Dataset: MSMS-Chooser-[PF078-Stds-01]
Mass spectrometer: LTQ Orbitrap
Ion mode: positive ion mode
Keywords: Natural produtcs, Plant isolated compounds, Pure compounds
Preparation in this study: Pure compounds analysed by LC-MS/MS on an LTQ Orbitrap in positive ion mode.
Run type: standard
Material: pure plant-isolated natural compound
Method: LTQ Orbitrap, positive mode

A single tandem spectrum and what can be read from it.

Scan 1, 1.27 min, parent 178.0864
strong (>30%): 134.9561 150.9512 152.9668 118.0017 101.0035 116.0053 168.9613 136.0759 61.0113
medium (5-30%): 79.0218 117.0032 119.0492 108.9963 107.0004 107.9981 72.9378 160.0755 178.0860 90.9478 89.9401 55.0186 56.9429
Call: Tentative composition C10H12NO2+. May be an in-source fragment. Much of the strong signal is not assigned to this ion.
